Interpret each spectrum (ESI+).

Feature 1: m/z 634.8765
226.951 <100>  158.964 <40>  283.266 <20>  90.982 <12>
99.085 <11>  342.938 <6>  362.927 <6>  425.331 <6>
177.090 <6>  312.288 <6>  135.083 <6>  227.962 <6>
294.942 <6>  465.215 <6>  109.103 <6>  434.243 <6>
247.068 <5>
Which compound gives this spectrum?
Likely inorganic or metal-containing ion. A better scan would help confirm this. Estimated probability 0.78. Elutes at 10.8 min.

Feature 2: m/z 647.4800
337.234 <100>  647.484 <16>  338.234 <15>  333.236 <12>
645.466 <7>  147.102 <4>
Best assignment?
Candidate ion formulas, none certain: C34H67N2O9+ (score 0.10, explains 86%). Elutes at 8.8 min.

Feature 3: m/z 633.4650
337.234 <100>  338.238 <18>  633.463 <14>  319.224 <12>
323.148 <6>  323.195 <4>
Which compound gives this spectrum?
Ion formula probably C36H66NaO7+. Estimated probability 0.71. Elutes at 8.0 min.
Structure candidates for C36H66O7 [M+Na]+, most likely first: CCCCCC=CCC(O)C(O)CCCCCCCC(=O)OC(CCCCCCCC(=O)O)C(O)CC=CCCCCC (in silico) (6%) | CCCCCC=CCC(O)C(O)CCCCCCCC(=O)OC(CC=CCCCCC)C(O)CCCCCCCC(=O)O (in silico) (3%) | CCCCCCC(O)CC=CCCCCCCC(O)C(=O)OC(CCCCCCC=CCC(O)CCCCCC)C(=O)O (in silico) (3%) | not listed (88%)

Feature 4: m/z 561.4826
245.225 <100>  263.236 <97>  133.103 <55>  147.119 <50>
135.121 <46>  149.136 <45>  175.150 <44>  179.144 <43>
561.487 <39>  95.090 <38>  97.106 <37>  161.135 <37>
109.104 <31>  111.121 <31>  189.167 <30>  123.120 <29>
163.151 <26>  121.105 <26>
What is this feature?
No confident match or formula. Elutes at 8.4 min.

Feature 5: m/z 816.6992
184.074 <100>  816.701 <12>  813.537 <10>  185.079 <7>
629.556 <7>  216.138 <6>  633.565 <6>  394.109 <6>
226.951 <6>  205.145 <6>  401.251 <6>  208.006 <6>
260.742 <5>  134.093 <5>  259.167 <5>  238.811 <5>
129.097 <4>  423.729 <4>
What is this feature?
Likely the lipid SM 42:1;O2 (C47H95N2O6P, [M+H]+). What was isolated is the M+1 isotope of that ion. Estimated probability 0.81. Elutes at 13.2 min.

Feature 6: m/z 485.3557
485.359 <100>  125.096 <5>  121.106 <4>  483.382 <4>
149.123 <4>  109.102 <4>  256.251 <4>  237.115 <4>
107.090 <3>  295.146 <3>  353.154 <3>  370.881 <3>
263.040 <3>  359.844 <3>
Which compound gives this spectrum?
Ion formula probably C29H50NaO4+. This ion alone may not settle the call. Elutes at 8.5 min.

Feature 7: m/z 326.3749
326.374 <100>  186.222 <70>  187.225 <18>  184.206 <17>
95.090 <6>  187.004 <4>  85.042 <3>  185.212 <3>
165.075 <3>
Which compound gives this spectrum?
Candidate ion formulas, none certain: C22H48N+ (score 0.36, explains 47%). Elutes at 8.3 min.

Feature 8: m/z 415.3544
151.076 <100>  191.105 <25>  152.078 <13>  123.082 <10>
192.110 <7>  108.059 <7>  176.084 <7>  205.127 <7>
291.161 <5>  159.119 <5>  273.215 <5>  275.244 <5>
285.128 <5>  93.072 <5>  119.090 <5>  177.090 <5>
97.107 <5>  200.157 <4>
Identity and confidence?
Ion formula probably C28H47O2+. Class: Prenol lipids. A better scan would help confirm this. Estimated probability 0.73. Elutes at 9.0 min.
Structure candidates for C28H46O2 [M+H]+, most likely first: CC(C)=CCCC(C)CCCC(C)CCCC1(C)CCc2c(C)c(O)cc(C)c2O1 (13%) | CC(=CCCC1(C)CCc2cc(O)c(C)c(C)c2O1)CCCC(C)CCCC(C)C (12%) | not listed (75%)

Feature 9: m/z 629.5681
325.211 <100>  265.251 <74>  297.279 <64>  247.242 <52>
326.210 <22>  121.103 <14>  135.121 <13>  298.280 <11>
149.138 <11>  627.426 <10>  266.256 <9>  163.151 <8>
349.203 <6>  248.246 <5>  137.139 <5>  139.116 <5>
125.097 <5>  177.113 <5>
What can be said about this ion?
Ion formula C38H77O6+; adduct and structure open. A better scan would help confirm this. Estimated probability 0.95. Elutes at 8.5 min.

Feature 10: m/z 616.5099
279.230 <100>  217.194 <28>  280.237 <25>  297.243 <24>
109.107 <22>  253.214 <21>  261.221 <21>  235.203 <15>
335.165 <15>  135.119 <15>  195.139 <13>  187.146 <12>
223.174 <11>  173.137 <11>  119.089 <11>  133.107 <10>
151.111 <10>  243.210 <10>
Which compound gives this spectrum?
Ion formula probably C35H70NO7+. Elutes at 8.5 min.

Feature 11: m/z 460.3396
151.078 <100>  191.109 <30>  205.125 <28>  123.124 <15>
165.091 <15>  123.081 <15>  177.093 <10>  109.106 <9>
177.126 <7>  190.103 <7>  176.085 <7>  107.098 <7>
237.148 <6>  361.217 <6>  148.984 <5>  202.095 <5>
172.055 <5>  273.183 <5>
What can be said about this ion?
Ion formula C28H46NO4+; adduct and structure open. Much of the strong signal is not assigned to this ion. Elutes at 8.1 min.

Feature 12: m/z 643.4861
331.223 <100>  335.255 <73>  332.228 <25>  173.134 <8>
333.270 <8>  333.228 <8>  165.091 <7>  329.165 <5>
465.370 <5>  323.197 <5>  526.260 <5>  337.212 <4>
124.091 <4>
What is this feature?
By mass alone: 173.134 C13H17+. Candidate ion formulas, none certain: C35H67N2O8+ (score 0.27, explains 79%). Elutes at 8.0 min.

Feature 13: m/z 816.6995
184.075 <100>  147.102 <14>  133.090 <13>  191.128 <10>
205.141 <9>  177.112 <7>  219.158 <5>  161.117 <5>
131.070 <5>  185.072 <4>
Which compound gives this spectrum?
Ion formula probably C47H96N2O6P+. What was isolated is the M+1 isotope of that ion. Estimated probability 0.54. Elutes at 8.7 min.

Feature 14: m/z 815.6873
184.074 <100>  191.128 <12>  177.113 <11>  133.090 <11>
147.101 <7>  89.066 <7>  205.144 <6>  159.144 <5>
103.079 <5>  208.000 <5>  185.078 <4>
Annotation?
A weak lead: SM 42:2;O2, C47H93N2O6P, [M+H]+. What was isolated is the M+2 isotope of that ion. Estimated probability 0.50. Elutes at 9.1 min.

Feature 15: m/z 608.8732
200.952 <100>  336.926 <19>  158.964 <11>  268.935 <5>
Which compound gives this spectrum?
Likely inorganic or metal-containing ion. Estimated probability 0.80. Elutes at 13.3 min.

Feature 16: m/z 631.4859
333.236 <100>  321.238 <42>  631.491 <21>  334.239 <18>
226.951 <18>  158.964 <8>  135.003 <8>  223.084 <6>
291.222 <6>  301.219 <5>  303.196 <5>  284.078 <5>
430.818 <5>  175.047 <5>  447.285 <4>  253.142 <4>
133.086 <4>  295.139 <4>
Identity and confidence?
Candidate ion formulas, none certain: C34H67N2O8+ (score 0.10, explains 78%). Elutes at 9.8 min.

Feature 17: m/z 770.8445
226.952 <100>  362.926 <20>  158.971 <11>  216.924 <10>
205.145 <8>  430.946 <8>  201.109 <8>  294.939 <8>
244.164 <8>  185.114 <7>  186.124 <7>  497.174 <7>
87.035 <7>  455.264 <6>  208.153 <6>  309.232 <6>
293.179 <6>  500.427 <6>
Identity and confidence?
Probably not a sample metabolite as such: salt cluster ion, C11H7O18F6Na10+. A better scan would help confirm this. Estimated probability 0.86. Elutes at 10.9 min.

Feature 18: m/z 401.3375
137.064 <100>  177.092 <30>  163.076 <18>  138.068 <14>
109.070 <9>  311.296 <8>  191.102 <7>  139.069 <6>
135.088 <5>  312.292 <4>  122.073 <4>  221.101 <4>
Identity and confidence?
Ion formula probably C27H45O2+. A better scan would help confirm this. Much of the strong signal is not assigned to this ion. Elutes at 8.7 min.

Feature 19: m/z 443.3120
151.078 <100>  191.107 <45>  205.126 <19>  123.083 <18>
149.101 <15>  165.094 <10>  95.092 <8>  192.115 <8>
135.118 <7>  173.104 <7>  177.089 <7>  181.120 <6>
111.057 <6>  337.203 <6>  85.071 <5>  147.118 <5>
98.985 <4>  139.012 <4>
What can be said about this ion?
Ion formula probably C28H43O4+. A better scan would help confirm this. Much of the strong signal is not assigned to this ion. Elutes at 8.1 min.

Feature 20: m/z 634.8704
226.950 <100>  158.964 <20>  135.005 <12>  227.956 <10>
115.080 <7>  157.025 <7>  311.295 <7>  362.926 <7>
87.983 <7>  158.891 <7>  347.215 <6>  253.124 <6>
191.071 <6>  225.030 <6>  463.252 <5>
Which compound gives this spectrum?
Likely inorganic or metal-containing ion. A better scan would help confirm this. Estimated probability 0.77. Elutes at 11.9 min.

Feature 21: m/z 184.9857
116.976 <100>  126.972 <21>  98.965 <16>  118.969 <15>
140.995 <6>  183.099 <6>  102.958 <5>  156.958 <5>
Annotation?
Likely inorganic or metal-containing ion. Estimated probability 0.80. Elutes at 13.4 min.

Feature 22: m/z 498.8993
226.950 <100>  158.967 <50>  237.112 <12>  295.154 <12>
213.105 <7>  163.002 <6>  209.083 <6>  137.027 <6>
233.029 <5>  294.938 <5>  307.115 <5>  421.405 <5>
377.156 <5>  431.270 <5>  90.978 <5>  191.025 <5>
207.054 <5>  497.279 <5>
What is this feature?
Likely inorganic or metal-containing ion. Estimated probability 0.80. Elutes at 12.7 min.

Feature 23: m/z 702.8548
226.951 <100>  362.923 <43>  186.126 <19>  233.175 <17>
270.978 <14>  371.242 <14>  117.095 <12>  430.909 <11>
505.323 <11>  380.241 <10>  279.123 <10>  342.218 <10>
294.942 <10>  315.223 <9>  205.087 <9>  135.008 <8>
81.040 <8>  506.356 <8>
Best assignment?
Probably not a sample metabolite as such: salt cluster ion, C10H6O16F6Na9+. A better scan would help confirm this. Estimated probability 0.85. Elutes at 10.7 min.

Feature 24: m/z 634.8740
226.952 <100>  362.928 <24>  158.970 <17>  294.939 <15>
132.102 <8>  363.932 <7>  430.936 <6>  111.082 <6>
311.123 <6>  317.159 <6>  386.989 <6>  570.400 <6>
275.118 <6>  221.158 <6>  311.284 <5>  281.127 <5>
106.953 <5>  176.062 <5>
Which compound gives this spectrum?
Likely inorganic or metal-containing ion. Estimated probability 0.80. Elutes at 11.3 min.

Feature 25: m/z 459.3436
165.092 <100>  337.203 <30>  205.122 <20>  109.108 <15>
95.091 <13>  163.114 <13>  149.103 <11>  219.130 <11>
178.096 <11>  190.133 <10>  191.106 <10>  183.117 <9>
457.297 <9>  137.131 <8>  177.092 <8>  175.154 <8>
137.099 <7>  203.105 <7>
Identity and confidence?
Ion formula probably C29H47O4+. Class: Prenol lipids. Estimated probability 0.89. Elutes at 8.3 min.

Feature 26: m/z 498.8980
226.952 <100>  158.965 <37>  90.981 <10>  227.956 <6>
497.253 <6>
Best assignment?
Probably not a sample metabolite as such: salt cluster ion, C7H3O10F6Na6+. Estimated probability 0.96. Elutes at 10.6 min.

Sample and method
Sample origin: Mus musculus
Instrument: maXis 4G
Treatment: taurocholic acid gavage
Extract: methanol-water (7:3)
Time: time point 2
Material: feces
Project: Bile acids gavage experiment
